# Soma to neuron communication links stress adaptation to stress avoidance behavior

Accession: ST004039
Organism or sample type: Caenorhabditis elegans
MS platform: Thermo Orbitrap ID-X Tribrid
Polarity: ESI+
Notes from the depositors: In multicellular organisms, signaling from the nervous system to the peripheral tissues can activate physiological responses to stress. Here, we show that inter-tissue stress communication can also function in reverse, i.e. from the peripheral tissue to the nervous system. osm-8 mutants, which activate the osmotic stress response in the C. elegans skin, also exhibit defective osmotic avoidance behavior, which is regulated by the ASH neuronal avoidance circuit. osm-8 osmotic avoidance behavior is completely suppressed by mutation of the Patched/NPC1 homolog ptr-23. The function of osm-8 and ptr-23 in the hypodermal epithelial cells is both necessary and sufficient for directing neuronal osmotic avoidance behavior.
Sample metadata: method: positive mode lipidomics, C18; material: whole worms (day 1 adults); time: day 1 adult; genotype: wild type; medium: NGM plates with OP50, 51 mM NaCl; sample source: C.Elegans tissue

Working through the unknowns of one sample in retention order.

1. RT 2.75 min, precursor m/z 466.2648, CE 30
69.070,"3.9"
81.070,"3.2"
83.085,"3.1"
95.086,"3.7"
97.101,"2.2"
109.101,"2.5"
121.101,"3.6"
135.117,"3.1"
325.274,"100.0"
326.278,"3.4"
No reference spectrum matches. Candidate ion formulas, none certain: C21H40NO10+ (score 0.85, explains 81%). The spectrum may be mixed.

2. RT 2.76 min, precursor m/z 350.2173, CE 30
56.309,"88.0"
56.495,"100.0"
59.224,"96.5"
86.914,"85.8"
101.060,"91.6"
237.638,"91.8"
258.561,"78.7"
Ion formula probably C16H32NO7+. Another ion of the same compound would help confirm this. Some main peaks are unassigned, so the spectrum may be mixed.

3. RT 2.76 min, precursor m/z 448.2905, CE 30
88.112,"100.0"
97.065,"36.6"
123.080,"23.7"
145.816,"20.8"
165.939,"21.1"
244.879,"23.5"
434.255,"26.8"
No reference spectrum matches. Candidate ion formulas, none certain: C22H42NO8+ (score 0.50, explains 52%). Fragments with one fitting formula: 123.080 C8H11O+, 97.065 C6H9O+, 88.112 C5H14N+.

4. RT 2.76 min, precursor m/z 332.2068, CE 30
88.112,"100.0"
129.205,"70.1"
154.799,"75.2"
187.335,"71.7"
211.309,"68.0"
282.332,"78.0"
Ion formula probably C16H30NO6+. This scan alone may not settle the call. Some main peaks are unassigned, so the spectrum may be mixed.

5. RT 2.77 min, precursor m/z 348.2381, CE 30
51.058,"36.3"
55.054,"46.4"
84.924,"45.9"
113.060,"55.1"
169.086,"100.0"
Ion formula C17H34NO6+; adduct and structure open. This scan alone may not settle the call. (p = 0.91) The spectrum may be mixed.
Peak formulas, by exact mass: 55.054 C4H7+; 113.060 C6H9O2+; 169.086 C9H13O3+

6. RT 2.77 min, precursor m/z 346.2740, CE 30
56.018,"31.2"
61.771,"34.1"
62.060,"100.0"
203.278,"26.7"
Tentatively the lipid NAE 20:5 (C22H35NO2, [M+H]+). This scan alone may not settle the call. (p = 0.69).
Peak formulas, by exact mass: 62.060 C2H8NO+

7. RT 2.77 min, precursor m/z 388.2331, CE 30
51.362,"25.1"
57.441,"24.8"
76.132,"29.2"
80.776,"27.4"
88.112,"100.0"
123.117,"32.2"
Ion formula probably C19H34NO7+. Another ion of the same compound would help confirm this. (p = 0.74) The spectrum may be mixed.
Peak formulas, by exact mass: 88.112 C5H14N+; 123.117 C9H15+

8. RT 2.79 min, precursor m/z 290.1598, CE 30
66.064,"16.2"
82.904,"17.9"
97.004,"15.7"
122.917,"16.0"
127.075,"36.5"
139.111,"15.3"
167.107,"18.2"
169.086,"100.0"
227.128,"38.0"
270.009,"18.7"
C13H24NO6+; most likely C13H20O6 as [M+NH4]+. No structure assigned. (p = 0.81).
Peak formulas, by exact mass: 127.075 C7H11O2+; 139.111 C9H15O+; 167.107 C10H15O2+; 169.086 C9H13O3+; 227.128 C12H19O4+

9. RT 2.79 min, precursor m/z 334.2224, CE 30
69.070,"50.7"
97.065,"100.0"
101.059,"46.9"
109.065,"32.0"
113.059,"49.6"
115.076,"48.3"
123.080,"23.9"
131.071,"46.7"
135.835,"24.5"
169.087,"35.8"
C16H32NO6+; most likely C16H28O6 as [M+NH4]+. No structure assigned. (p = 0.73) The spectrum may be mixed.
Peak formulas, by exact mass: 69.070 C5H9+; 97.065 C6H9O+; 101.059 C5H9O2+; 109.065 C7H9O+; 113.059 C6H9O2+; 115.076 C6H11O2+; 123.080 C8H11O+; 131.071 C6H11O3+

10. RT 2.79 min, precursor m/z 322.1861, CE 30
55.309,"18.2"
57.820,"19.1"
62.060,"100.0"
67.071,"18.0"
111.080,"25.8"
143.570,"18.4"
Ion formula probably C14H28NO7+. Another ion of the same compound would help confirm this. (p = 0.80) The spectrum may be mixed.
Peak formulas, by exact mass: 62.060 C2H8NO+; 111.080 C7H11O+

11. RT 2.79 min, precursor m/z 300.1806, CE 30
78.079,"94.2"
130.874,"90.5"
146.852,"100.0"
Ion formula probably C15H26NO5+. This scan alone may not settle the call. Some main peaks are unassigned, so the spectrum may be mixed.

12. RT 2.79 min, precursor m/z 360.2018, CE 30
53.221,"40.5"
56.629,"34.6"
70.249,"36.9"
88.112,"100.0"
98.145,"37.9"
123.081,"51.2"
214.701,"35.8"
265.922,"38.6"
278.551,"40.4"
Ion formula probably C17H30NO7+. This scan alone may not settle the call. Some main peaks are unassigned, so the spectrum may be mixed. The spectrum may be mixed.

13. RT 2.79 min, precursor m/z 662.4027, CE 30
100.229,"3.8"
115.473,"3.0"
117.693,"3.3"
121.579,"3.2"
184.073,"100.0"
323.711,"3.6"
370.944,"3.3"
C33H61NO10P+; most likely C33H60NO10P as [M+H]+. No structure assigned. Class: Glycerophospholipids. (p = 0.72).
Peak formulas, by exact mass: 184.073 C5H15NO4P+

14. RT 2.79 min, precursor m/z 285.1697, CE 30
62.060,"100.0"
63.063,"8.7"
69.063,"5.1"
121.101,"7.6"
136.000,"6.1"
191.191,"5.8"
Ion formula probably C15H25O5+. This scan alone may not settle the call. Some main peaks are unassigned, so the spectrum may be mixed. The spectrum may be mixed.

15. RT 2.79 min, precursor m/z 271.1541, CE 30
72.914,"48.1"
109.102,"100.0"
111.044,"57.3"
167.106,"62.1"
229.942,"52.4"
Ion formula probably C14H23O5+. Another ion of the same compound would help confirm this. (p = 0.74) The spectrum may be mixed.
Peak formulas, by exact mass: 109.102 C8H13+; 111.044 C6H7O2+; 167.106 C10H15O2+

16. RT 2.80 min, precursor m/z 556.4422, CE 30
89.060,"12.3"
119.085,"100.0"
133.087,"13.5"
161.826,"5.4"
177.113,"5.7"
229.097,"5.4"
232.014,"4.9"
Likely Octaethylene glycol monododecyl ether, CCCCCCCCCCCCOCCOCCOCCOCCOCCOCCOCCOCCO or a close isomer (C28H58O9, [M+NH4]+). (p = 0.76).
Peak formulas, by exact mass: 89.060 C4H9O2+; 119.085 C9H11+; 133.087 C6H13O3+
Ranked candidates for C28H58O9 [M+NH4]+: 0.76 Octaethylene glycol monododecyl ether, CCCCCCCCCCCCOCCOCCOCCOCCOCCOCCOCCOCCO; 0.24 something else

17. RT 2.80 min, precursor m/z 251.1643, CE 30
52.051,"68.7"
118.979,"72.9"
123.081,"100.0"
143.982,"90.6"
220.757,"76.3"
Ion formula probably C15H23O3+. This scan alone may not settle the call. Some main peaks are unassigned, so the spectrum may be mixed.

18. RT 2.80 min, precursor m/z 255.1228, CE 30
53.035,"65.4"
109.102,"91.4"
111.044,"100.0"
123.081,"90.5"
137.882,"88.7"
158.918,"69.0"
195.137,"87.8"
Ion formula probably C13H19O5+. This scan alone may not settle the call. (p = 0.83) The spectrum may be mixed.
Peak formulas, by exact mass: 109.102 C8H13+; 111.044 C6H7O2+; 123.081 C8H11O+

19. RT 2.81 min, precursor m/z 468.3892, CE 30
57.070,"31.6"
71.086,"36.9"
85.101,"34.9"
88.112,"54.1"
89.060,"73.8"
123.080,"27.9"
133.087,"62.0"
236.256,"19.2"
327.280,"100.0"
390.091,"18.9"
Ion formula probably C24H54NO7+. This scan alone may not settle the call. (p = 0.72).
Peak formulas, by exact mass: 57.070 C4H9+; 71.086 C5H11+; 85.101 C6H13+; 123.080 C8H11O+

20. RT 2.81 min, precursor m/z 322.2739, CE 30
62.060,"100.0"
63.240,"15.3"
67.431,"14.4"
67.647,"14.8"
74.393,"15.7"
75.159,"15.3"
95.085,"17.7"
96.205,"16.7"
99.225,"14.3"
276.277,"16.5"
Probably NAE 18:3, C20H35NO2, as [M+H]+. Some main peaks are unassigned, so the spectrum may be mixed.

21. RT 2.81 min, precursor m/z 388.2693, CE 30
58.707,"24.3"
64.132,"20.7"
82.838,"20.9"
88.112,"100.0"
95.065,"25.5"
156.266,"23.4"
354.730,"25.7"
Ion formula probably C20H38NO6+. This scan alone may not settle the call. Some main peaks are unassigned, so the spectrum may be mixed. The spectrum may be mixed.

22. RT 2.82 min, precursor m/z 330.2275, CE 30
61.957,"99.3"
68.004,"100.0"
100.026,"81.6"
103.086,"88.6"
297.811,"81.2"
Ion formula C17H32NO5+; adduct and structure open. This scan alone may not settle the call. Some main peaks are unassigned, so the spectrum may be mixed. The spectrum may be mixed.

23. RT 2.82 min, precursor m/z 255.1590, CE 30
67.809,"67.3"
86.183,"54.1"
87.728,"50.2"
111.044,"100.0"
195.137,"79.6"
Ion formula C14H23O4+; adduct and structure open. This scan alone may not settle the call. (p = 0.93) The spectrum may be mixed.
Peak formulas, by exact mass: 111.044 C6H7O2+; 195.137 C12H19O2+

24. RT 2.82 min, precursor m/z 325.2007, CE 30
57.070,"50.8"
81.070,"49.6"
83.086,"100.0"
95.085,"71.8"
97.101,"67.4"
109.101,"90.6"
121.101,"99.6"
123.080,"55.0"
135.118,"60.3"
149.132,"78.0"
Ion formula probably C18H29O5+. (p = 0.68) The spectrum may be mixed.
Peak formulas, by exact mass: 57.070 C4H9+; 81.070 C6H9+; 83.086 C6H11+; 95.085 C7H11+; 97.101 C7H13+; 109.101 C8H13+; 121.101 C9H13+; 123.080 C8H11O+; 149.132 C11H17+
Ranked candidates for C18H28O5 [M+H]+: 0.17 Hymeglusin, CC(=CC(=O)O)C=C(C)CC(C)CCCCC1OC(=O)C1CO; 0.05 CCOC(=O)C(CC(C)=CCCC(C)=CCOC(C)=O)C(C)=O; 0.78 something else

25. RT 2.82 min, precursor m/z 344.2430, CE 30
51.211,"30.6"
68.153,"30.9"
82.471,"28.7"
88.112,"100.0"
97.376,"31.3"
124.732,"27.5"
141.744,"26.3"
Ion formula probably C18H34NO5+. Another ion of the same compound would help confirm this. Some main peaks are unassigned, so the spectrum may be mixed. The spectrum may be mixed.

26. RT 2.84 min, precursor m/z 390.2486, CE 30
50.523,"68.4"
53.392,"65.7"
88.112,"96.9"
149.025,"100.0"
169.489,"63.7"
Ion formula probably C19H36NO7+. This scan alone may not settle the call. Some main peaks are unassigned, so the spectrum may be mixed.

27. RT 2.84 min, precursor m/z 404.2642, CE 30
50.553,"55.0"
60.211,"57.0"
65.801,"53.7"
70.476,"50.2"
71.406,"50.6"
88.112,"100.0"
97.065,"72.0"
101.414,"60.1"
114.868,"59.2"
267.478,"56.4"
Ion formula probably C20H38NO7+. This scan alone may not settle the call. Some main peaks are unassigned, so the spectrum may be mixed.

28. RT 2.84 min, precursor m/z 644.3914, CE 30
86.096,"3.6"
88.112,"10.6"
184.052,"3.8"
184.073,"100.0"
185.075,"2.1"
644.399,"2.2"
Ion formula probably C33H59NO9P+. Another ion of the same compound would help confirm this. (p = 0.76).
Peak formulas, by exact mass: 88.112 C5H14N+; 184.073 C5H15NO4P+

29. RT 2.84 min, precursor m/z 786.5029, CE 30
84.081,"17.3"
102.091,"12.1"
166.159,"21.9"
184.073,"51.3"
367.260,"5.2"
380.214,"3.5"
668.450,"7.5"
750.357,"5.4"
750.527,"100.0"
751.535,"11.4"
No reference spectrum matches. Formula: undetermined. Precursor loses HCl to 750.527. Fragments with one fitting formula: 166.159 C11H20N+, 102.091 C5H12NO+, 84.081 C5H10N+.

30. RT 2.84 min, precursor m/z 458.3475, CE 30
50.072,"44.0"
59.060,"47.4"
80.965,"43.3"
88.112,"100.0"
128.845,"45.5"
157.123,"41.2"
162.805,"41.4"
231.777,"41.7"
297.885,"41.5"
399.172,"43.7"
Ion formula probably C25H48NO6+. This scan alone may not settle the call. Some main peaks are unassigned, so the spectrum may be mixed. The spectrum may be mixed.
